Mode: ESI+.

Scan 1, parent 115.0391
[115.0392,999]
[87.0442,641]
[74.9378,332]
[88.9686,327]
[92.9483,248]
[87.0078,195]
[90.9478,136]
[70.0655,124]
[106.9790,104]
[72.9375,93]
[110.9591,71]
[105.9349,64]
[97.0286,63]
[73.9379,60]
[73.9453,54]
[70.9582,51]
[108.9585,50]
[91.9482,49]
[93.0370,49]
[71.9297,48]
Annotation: Losses from the precursor: CO to 87.0442, C2H4 to 87.0078. Low-mass fragments fit 87.0442 C4H7O2+, 87.0078 C3H3O3+. Retention 6.8 min.

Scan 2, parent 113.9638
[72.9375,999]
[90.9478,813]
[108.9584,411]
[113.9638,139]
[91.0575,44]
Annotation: Reads as iron adduct ion (FeC2H4NO+). Retention 6.8 min.

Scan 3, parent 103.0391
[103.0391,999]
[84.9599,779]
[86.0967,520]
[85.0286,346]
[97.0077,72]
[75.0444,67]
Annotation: Losses from the precursor: H2O to 85.0286. Low-mass fragments fit 85.0286 C4H5O2+, 75.0444 C3H7O2+. Retention 6.7 min.

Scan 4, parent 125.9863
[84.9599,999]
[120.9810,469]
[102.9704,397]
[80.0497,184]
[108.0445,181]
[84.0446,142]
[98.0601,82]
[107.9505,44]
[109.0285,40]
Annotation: Reads as calcium adduct ion (CaC3H4NO2+). Retention 6.8 min.

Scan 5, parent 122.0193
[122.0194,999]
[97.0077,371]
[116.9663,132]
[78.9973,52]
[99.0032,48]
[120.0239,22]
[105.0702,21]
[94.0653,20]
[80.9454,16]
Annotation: Unassigned. Retention 6.8 min.

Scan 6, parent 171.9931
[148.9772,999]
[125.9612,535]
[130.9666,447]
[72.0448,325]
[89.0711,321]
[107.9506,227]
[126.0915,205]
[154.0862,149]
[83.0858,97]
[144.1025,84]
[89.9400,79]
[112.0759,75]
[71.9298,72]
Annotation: Reads as iron adduct ion (FeC4H8N2O2+). Retention 6.8 min.

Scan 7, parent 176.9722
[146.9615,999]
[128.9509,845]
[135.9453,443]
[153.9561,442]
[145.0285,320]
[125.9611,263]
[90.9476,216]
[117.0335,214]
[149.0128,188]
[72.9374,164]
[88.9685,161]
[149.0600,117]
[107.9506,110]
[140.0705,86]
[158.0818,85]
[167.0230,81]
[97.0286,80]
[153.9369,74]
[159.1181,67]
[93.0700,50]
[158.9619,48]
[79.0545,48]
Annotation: Reads as iron adduct ion (FeC4H6N2ONa+). Retention 6.7 min.

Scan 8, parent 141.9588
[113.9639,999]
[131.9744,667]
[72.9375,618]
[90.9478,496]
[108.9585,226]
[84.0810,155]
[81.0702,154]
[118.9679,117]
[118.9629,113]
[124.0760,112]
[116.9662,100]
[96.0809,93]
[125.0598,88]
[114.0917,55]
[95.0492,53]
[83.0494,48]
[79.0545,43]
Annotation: Likely inorganic or metal-containing ion. Retention 6.7 min.

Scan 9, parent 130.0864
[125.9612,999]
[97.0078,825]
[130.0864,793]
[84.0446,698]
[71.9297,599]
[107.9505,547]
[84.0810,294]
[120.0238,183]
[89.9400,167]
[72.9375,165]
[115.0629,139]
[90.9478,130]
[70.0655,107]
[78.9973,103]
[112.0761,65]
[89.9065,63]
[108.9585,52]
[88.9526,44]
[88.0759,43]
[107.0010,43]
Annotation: Likely formula C6H11NO2 ([M+H]+, ion C6H12NO2+). Some main peaks are unassigned, so the spectrum may be mixed. Retention 6.7 min.

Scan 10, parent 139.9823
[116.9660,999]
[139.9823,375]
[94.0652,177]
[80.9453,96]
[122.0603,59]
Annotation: Likely inorganic or metal-containing ion. Retention 6.7 min.

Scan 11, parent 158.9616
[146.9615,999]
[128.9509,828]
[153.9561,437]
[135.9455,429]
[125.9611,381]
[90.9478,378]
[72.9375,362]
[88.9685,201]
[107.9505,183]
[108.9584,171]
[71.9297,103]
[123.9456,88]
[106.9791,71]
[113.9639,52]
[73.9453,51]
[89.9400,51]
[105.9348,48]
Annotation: Likely inorganic or metal-containing ion. Retention 6.8 min.

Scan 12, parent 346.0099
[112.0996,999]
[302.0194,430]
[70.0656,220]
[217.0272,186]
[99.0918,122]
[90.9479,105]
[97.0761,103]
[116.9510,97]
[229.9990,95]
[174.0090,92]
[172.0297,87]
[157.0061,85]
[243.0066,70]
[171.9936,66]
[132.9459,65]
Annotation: Losses from the precursor: CO2 to 302.0194. Low-mass fragments fit 99.0918 C5H11N2+, 97.0761 C5H9N2+, 70.0656 C4H8N+. Retention 6.8 min.

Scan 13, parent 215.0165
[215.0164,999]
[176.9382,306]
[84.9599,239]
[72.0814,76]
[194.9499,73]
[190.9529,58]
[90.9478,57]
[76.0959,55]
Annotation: Likely inorganic or metal-containing ion. Retention 6.8 min.

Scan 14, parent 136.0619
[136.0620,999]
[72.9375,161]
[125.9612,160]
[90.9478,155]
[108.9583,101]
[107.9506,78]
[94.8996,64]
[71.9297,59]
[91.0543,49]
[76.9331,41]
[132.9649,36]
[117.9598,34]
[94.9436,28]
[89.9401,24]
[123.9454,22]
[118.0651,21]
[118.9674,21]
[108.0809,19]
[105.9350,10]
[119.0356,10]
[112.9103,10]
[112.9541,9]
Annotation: Best ion formula, uncertain: C5H6N5+. Retention 6.8 min.

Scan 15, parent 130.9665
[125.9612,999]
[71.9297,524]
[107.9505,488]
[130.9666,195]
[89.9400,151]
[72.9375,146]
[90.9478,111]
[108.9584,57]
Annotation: Likely inorganic or metal-containing ion. Retention 6.8 min.

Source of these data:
Source given for the study: Solanum lycopersicum
Instrument: Q Exactive
Preparation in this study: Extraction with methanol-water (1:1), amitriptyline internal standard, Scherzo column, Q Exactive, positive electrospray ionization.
Sample: material: soil; method: Scherzo column, positive ESI, Q Exactive; extract: methanol-water (1:1)
Dataset: Tomato Endophyte Positive Mode
